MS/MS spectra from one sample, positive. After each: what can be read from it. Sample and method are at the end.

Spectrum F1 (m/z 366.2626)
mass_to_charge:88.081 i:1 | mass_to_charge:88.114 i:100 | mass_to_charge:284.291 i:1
Best ion formula, uncertain: C21H36NO4+. This scan alone may not settle the call. Some main peaks are unassigned, so the spectrum may be mixed. Retention 425 s.

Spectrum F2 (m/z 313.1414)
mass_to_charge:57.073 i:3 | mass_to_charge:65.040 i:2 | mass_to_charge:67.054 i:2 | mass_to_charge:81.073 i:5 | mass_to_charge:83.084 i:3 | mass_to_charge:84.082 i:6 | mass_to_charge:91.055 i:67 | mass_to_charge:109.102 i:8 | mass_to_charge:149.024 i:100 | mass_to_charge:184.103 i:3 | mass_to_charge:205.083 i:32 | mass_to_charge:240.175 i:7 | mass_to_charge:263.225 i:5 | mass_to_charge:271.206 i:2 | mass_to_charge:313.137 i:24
[M+H]+ of C19H20O4; probably Benzyl butyl phthalate, CCCCOC(=O)c1ccccc1C(=O)OCc1ccccc1 or a near isomer. Class: Benzene and substituted derivatives. This scan alone may not settle the call. Retention 445 s.
Possible structures for C19H20O4 [M+H]+ (probability): Benzyl butyl phthalate, CCCCOC(=O)c1ccccc1C(=O)OCc1ccccc1 (0.85); something else (0.15)

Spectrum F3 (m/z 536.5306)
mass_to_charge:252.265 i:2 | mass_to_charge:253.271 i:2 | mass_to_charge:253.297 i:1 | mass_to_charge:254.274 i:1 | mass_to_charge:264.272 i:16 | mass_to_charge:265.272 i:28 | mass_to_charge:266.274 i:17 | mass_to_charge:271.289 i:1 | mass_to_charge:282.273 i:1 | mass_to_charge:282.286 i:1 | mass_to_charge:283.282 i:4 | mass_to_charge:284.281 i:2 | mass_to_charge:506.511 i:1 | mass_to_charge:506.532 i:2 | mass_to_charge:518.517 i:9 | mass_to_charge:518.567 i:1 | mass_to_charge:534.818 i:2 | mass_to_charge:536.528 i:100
Best ion formula, uncertain: C35H68NO2+. What was isolated is the M+2 isotope of that ion. Retention 430 s.

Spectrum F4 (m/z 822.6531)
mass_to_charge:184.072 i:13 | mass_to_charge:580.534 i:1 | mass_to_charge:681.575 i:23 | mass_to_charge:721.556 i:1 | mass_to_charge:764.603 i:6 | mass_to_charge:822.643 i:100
Best ion formula, uncertain: C46H91N2NaO6P+. What was isolated is the M+1 isotope of that ion. Retention 438 s.

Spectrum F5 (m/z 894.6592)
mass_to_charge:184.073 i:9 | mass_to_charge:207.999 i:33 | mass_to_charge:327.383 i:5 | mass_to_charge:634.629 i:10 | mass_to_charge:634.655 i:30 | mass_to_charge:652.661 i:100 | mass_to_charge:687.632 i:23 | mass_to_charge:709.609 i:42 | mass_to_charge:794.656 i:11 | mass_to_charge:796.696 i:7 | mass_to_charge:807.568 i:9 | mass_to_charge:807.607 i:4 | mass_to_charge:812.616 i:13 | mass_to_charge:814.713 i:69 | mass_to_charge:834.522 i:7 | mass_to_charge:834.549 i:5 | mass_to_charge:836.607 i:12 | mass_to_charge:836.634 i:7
Tentatively the lipid SHexCer 42:1;O2 (C48H93NO11S, [M+H]+). What was isolated is the M+2 isotope of that ion. Retention 447 s.

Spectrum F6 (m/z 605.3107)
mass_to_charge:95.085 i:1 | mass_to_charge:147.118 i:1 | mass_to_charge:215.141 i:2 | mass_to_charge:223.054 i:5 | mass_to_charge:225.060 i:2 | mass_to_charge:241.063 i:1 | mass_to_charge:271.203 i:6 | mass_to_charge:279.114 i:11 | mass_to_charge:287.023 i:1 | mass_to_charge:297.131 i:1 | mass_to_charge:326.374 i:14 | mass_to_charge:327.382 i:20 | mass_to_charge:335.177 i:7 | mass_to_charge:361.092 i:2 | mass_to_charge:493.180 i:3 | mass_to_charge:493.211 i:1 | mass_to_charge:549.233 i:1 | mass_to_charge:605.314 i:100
The ion is C33H51O6P2+. This scan alone may not settle the call. Retention 440 s.

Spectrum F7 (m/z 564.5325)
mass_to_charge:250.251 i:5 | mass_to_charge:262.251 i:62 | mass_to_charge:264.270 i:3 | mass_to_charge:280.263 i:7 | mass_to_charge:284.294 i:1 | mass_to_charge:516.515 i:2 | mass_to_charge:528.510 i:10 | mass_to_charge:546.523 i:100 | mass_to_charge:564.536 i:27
Neutral losses: H2O to 546.523. Tentatively the lipid Cer 36:2;O2 (C36H69NO3, [M+H]+). Retention 420 s.

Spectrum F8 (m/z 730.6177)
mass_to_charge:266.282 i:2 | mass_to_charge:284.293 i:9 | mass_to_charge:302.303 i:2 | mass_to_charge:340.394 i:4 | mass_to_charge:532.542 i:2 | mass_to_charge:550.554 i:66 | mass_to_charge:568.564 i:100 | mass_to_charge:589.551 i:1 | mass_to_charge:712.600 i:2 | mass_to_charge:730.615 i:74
Probably HexCer 36:0;O2, C42H83NO8, as [M+H]+. Retention 421 s.

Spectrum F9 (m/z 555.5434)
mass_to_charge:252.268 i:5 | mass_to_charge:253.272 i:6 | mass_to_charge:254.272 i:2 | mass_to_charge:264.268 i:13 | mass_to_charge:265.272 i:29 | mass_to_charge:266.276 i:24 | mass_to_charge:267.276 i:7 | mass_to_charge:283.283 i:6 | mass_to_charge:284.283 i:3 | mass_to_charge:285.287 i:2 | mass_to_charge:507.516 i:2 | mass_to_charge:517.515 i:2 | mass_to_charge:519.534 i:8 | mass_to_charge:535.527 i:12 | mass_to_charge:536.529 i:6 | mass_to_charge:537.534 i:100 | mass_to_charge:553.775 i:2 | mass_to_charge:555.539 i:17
Neutral losses: H2O to 537.534. Formula candidates: C34H71N2O3+ (44% of fragment height). If right, neutral C34H70N2O3, [M+H]+. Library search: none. Retention 430 s.

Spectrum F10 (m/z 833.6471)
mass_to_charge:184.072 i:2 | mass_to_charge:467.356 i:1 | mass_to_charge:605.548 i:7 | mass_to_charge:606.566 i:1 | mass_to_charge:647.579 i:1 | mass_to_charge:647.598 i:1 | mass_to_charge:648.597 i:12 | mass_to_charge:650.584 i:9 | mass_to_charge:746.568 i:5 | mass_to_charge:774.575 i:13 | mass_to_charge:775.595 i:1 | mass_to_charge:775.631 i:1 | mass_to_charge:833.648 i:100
Neutral losses: C3H9N to 774.575. C47H91N2NaO6P+; most likely C47H91N2O6P as [M+Na]+. No structure assigned. Retention 442 s.

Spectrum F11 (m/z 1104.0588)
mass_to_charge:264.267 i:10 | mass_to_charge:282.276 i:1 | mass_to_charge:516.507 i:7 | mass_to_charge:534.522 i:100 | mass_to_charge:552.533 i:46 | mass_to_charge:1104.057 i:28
Best ion formula, uncertain: C70H139N2O6+. Some main peaks are unassigned, so the spectrum may be mixed. Retention 429 s.

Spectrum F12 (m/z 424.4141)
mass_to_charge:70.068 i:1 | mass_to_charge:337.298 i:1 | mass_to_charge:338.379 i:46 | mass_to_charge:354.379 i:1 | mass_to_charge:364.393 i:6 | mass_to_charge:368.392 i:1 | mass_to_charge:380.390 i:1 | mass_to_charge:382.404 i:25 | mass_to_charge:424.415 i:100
Neutral losses: C2H2O to 382.404, C2H4O2 to 364.393. Best ion formula, uncertain: C27H54NO2+. Retention 430 s.

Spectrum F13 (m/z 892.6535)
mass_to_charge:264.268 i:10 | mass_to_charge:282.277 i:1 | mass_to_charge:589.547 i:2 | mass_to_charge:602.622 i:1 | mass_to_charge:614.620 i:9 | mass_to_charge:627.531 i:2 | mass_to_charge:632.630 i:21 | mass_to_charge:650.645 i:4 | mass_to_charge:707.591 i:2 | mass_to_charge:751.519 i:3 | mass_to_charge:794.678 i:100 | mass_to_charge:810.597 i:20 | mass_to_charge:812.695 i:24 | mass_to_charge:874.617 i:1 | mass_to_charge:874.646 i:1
The ion is C48H94NO11S+. Retention 439 s.

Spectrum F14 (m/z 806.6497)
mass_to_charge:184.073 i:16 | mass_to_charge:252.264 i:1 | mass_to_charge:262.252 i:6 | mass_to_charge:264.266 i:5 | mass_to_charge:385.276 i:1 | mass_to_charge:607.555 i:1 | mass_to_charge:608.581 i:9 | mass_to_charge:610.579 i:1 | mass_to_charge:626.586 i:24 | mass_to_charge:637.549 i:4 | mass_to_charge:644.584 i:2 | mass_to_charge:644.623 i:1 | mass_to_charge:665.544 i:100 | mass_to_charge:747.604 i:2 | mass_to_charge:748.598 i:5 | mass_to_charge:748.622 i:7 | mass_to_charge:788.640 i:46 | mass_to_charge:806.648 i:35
Neutral losses: H2O to 788.640, C6H12O6 to 626.586. The ion is C48H88NO8+. Retention 429 s.

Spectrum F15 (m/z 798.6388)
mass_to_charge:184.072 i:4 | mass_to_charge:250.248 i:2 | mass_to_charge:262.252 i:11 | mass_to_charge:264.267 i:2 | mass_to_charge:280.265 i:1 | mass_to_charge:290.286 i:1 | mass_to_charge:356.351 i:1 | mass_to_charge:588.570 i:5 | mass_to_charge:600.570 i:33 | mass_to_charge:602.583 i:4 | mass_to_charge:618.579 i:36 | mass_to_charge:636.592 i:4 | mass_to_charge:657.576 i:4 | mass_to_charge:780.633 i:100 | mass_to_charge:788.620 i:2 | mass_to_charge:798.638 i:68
Neutral losses: H2O to 780.633, C6H12O6 to 618.579. No confident formula. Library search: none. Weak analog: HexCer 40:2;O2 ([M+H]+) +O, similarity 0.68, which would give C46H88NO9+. Retention 436 s.

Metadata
Source: Mus musculus
Study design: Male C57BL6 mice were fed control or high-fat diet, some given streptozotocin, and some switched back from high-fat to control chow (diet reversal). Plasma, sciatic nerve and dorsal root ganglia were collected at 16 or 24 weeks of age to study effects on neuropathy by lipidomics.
Strain: C57BL/6
Material: dorsal root ganglia
Time: 16 weeks of age
Treatment: high-fat diet plus streptozotocin
Data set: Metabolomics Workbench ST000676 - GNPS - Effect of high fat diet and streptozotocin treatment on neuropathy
